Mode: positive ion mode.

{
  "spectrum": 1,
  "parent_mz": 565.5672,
  "msms": [[281.2961, 14, "C18H37N2+"], [282.2783, 100, "C18H36NO+"], [283.2831, 12], [299.3080, 34], [300.3148, 13], [309.3292, 15], [310.3102, 89, "C20H40NO+"], [311.3166, 13], [327.3382, 37, "C20H43N2O+"], [565.5678, 54, "C36H73N2O2+ (precursor)"]]
}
Likely N-[2-(hexadecanoylamino)ethyl]octadecanamide, CCCCCCCCCCCCCCCCCC(=O)NCCNC(=O)CCCCCCCCCCCCCCC or a close isomer (C36H72N2O2, [M+H]+). Confidence 0.72. Observed at 9.6 min.
Possible structures for C36H72N2O2 [M+H]+ (probability): N-[2-(hexadecanoylamino)ethyl]octadecanamide, CCCCCCCCCCCCCCCCCC(=O)NCCNC(=O)CCCCCCCCCCCCCCC (72%) | something else (28%)

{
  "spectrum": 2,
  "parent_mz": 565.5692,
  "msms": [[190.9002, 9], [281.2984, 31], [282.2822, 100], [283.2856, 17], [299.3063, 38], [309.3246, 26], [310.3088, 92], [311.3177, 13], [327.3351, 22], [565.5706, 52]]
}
Ion formula C36H73N2O2+; adduct and structure open. A better scan would help confirm this. Observed at 9.6 min.

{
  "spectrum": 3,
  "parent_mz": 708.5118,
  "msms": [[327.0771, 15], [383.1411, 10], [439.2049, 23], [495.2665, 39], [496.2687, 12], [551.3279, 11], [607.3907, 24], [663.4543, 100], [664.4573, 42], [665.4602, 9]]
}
Precursor loses C2H7N to 663.4543. Tentative formulas, best first: C37H76NO7P2+ (85% of fragment height). Observed at 9.9 min.

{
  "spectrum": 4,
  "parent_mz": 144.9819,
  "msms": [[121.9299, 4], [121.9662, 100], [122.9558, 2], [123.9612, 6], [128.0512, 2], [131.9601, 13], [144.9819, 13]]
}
Likely inorganic or metal-containing ion. Confidence 0.80. Observed at 9.9 min.

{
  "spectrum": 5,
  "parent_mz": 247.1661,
  "msms": [[95.0513, 6], [109.0749, 7], [124.0663, 10], [124.0876, 100, "C6H10N3+"], [125.0536, 6], [148.0906, 8], [149.0892, 6], [188.9903, 6], [189.1076, 11], [231.1590, 6]]
}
Ion formula probably C12H19N6+. A better scan would help confirm this. Confidence 0.89. Observed at 9.9 min.

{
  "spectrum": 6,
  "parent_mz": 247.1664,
  "msms": [[80.9470, 17], [83.0619, 6], [124.0865, 100, "C6H10N3+"], [124.1135, 3], [125.0902, 16], [148.0873, 17, "C8H10N3+ (C4H9N3 lost)"], [181.0992, 4], [189.1161, 6], [206.1415, 4], [207.1409, 4]]
}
Ion formula C12H19N6+; adduct and structure open. A better scan would help confirm this. Confidence 0.90. Observed at 9.9 min.

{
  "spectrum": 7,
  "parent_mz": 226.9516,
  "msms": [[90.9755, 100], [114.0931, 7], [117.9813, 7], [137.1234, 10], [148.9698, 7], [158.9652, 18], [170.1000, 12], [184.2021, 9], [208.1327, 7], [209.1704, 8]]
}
Likely salt cluster ion: C3H3O6Na4+. A better scan would help confirm this. Confidence 0.95. Observed at 9.9 min.

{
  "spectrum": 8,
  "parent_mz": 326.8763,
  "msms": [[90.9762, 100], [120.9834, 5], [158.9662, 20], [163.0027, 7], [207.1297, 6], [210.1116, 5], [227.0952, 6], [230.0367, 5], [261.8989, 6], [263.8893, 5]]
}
Likely salt cluster ion: C2H6O6Cl2Na4K+. Confidence 0.97. Observed at 10.0 min.

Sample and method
Species: Escherichia coli
MS platform: maXis 4G
Study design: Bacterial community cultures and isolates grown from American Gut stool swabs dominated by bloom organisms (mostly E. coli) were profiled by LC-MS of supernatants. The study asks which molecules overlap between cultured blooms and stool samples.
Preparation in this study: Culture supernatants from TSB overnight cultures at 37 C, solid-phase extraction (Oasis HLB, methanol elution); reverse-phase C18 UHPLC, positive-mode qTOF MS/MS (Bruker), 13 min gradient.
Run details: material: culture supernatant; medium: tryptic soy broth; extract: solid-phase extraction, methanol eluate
Dataset: AMG Bloom Attack
Tags: bacteria, cultures, bloom
